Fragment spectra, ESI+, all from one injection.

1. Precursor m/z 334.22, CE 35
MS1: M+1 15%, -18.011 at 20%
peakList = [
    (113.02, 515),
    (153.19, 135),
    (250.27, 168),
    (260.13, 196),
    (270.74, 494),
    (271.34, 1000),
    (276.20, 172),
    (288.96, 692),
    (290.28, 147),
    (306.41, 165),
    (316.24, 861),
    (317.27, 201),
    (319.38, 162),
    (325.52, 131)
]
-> Ion formula probably C16H32NO6+. The call may need more than this one scan. RT = 1866 s

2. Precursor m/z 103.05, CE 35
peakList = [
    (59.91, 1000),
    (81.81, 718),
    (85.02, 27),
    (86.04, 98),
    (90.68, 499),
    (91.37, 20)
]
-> Ion formula probably C3H7N2O2+. The call may need more than this one scan. RT = 1857 s

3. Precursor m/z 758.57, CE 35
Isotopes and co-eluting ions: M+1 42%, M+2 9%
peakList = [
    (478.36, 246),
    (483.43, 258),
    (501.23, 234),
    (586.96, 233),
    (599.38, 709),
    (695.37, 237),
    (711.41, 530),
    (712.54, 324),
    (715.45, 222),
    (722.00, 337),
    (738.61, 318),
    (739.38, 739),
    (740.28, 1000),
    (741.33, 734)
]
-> Ion formula probably C42H81NO8P+. The call may need more than this one scan. RT = 1926 s

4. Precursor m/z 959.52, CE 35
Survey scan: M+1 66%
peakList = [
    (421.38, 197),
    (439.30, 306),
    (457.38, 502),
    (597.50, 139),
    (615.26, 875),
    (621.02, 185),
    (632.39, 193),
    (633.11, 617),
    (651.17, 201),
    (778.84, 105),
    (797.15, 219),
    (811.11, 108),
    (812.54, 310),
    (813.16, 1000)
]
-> Ion formula probably C48H79O19+. The call may need more than this one scan. RT = 1815 s

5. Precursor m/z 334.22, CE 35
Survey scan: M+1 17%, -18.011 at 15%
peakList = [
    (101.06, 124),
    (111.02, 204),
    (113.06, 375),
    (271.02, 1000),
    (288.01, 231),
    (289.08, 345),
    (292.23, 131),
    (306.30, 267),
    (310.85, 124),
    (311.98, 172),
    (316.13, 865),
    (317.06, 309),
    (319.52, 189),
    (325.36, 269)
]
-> Ion formula probably C16H32NO6+. The call may need more than this one scan. RT = 1859 s

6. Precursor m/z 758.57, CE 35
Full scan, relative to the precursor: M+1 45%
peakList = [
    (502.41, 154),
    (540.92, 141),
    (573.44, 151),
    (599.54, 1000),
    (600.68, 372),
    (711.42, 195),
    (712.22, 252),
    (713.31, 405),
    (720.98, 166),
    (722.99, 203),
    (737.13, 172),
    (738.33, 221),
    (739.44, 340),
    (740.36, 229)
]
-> Ion formula probably C42H81NO8P+. The call may need more than this one scan. RT = 1893 s

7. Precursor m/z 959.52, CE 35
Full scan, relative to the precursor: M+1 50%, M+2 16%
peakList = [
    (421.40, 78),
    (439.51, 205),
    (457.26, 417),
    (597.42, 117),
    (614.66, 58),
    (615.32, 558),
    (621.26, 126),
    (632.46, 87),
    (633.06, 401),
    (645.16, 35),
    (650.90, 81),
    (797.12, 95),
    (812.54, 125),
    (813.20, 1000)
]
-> Ion formula probably C48H79O19+. The call may need more than this one scan. RT = 1829 s

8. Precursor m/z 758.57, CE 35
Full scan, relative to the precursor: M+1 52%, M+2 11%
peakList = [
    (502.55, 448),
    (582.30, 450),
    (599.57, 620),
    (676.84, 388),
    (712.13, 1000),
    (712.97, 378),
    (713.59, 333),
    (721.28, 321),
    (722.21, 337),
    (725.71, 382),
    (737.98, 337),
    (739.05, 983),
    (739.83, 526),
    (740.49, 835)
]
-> Ion formula probably C42H81NO8P+. The call may need more than this one scan. RT = 1878 s

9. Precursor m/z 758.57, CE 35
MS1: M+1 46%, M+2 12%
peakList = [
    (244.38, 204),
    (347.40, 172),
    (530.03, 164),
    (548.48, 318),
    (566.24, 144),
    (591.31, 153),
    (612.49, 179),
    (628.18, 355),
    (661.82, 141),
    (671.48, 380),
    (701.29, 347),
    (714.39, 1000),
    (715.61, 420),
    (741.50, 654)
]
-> Ion formula probably C42H81NO8P+. The call may need more than this one scan. RT = 1860 s

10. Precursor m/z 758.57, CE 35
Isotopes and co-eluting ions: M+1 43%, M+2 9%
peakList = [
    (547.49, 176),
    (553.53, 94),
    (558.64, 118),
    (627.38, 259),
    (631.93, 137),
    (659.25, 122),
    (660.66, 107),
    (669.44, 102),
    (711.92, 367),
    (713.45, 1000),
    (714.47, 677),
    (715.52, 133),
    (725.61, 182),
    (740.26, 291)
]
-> Ion formula probably C42H81NO8P+. The call may need more than this one scan. RT = 1856 s

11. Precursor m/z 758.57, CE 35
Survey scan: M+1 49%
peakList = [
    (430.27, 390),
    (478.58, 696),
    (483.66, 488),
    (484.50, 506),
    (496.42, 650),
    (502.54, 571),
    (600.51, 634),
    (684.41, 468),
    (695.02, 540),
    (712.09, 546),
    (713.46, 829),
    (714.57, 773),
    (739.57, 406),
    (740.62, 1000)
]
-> Ion formula probably C42H81NO8P+. The call may need more than this one scan. RT = 1913 s

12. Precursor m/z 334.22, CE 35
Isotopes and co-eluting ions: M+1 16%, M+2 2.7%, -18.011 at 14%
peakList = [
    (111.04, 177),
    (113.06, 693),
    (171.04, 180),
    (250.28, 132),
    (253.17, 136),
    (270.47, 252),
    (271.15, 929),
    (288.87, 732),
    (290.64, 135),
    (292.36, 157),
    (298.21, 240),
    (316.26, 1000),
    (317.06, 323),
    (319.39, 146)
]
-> Ion formula probably C16H32NO6+. The call may need more than this one scan. RT = 1861 s

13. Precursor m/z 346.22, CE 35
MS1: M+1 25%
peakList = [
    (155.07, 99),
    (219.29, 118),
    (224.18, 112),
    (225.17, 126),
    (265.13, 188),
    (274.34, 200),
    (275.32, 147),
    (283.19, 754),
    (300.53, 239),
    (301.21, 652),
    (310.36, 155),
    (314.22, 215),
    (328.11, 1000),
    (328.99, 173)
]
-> Ion formula probably C17H32NO6+. The call may need more than this one scan. RT = 1799 s

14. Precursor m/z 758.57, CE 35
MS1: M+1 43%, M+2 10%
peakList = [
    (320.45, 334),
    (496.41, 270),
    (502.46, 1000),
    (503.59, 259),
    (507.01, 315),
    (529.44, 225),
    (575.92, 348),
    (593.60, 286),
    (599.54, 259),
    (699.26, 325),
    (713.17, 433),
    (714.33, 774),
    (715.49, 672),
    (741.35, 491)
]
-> Ion formula probably C42H81NO8P+. The call may need more than this one scan. RT = 1925 s

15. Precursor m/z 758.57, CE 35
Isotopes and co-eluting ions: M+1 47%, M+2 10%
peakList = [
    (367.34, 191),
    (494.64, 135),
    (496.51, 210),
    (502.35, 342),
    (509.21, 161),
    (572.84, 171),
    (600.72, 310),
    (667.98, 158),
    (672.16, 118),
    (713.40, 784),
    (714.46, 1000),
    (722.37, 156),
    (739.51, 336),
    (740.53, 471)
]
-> Ion formula probably C42H81NO8P+. The call may need more than this one scan. RT = 1916 s

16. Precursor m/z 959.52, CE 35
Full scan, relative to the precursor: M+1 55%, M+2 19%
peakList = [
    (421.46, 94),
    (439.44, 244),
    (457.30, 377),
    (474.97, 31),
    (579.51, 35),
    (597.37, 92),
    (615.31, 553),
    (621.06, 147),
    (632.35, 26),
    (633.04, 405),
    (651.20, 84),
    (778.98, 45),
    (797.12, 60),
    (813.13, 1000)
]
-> Ion formula probably C48H79O19+. The call may need more than this one scan. RT = 1825 s

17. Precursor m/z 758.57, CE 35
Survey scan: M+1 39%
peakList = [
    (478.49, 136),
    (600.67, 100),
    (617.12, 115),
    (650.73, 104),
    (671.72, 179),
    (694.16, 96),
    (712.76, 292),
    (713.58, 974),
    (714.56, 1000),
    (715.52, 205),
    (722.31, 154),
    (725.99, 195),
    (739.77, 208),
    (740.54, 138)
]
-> Ion formula probably C42H81NO8P+. The call may need more than this one scan. RT = 1851 s

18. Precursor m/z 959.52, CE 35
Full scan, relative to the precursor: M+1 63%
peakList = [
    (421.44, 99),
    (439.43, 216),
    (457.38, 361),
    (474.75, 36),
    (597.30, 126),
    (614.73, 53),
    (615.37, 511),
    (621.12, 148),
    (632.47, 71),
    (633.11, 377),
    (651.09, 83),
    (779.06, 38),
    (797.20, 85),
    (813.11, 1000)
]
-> Ion formula probably C48H79O19+. The call may need more than this one scan. RT = 1817 s

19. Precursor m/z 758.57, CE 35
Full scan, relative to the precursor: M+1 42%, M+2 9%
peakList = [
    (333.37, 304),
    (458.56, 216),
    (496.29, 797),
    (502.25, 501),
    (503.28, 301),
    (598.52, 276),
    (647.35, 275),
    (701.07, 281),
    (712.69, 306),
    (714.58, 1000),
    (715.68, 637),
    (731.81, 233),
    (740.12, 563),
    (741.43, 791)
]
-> Ion formula probably C42H81NO8P+. The call may need more than this one scan. RT = 1928 s

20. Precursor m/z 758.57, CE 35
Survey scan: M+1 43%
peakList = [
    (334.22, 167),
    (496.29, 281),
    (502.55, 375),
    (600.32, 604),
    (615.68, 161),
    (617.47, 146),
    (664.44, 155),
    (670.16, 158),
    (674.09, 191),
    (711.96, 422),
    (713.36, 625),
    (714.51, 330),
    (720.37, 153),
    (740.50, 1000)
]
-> Ion formula probably C42H81NO8P+. The call may need more than this one scan. RT = 1892 s

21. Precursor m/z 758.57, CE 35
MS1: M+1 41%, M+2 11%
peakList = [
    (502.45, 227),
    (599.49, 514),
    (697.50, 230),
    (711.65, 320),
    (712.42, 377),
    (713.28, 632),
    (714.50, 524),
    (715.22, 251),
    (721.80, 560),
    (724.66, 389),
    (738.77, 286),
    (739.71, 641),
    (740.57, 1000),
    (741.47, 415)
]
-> Ion formula probably C42H81NO8P+. The call may need more than this one scan. RT = 1929 s

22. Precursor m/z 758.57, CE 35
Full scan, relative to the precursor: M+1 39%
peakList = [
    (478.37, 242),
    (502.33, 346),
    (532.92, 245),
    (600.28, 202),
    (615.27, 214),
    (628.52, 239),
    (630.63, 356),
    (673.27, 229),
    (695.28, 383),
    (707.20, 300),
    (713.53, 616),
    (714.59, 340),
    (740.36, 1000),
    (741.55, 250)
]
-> Ion formula probably C42H81NO8P+. The call may need more than this one scan. RT = 1871 s

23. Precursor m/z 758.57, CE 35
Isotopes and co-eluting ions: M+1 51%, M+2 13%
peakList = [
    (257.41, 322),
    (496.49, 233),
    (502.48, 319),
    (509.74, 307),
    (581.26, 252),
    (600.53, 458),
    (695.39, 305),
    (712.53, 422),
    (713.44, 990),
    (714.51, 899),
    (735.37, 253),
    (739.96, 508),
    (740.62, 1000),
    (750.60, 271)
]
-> Ion formula probably C42H81NO8P+. The call may need more than this one scan. RT = 1922 s

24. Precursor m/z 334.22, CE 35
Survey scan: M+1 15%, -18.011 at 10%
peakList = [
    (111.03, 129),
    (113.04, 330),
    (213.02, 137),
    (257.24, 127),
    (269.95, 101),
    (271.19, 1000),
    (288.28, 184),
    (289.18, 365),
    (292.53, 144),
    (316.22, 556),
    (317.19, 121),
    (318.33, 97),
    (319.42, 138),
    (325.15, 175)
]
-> Ion formula probably C16H32NO6+. The call may need more than this one scan. RT = 1864 s

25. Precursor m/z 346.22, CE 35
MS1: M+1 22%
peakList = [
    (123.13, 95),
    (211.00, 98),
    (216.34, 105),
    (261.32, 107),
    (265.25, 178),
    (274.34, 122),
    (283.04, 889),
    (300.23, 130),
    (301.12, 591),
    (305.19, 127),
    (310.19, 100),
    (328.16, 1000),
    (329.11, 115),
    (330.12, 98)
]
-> Ion formula probably C17H32NO6+. The call may need more than this one scan. RT = 1802 s

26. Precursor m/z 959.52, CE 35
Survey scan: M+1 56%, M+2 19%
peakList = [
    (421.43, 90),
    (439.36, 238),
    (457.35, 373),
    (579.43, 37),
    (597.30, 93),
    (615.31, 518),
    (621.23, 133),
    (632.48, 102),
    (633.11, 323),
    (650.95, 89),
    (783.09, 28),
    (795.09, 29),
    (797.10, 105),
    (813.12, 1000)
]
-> Ion formula probably C48H79O19+. The call may need more than this one scan. RT = 1820 s

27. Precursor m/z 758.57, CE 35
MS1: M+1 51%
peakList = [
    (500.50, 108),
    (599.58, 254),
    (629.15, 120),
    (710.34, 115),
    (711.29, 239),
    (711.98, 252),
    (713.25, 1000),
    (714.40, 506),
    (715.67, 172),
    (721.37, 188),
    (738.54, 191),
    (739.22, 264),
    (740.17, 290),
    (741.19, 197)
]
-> Ion formula probably C42H81NO8P+. The call may need more than this one scan. RT = 1868 s

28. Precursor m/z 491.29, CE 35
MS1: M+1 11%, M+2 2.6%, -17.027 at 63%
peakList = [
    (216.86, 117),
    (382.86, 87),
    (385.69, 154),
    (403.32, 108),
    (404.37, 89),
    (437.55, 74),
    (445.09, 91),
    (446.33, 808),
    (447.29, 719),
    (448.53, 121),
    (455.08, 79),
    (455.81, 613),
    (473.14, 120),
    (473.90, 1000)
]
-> Ion formula probably C30H39N2O4+. The call may need more than this one scan. RT = 1920 s

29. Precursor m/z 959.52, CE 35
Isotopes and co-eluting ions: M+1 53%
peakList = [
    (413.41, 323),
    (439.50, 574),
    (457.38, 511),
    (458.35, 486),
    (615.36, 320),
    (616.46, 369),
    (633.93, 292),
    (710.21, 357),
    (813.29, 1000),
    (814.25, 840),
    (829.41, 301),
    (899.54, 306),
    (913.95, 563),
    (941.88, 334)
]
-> Ion formula probably C48H79O19+. The call may need more than this one scan. RT = 1823 s

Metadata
Listed for the study as a whole: Medicago truncatula, blank sample
Instrument: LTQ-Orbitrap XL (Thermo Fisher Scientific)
Run details: cultivar: Jemalong A17; tissue: shoot; treatment: 13C-labeled
Data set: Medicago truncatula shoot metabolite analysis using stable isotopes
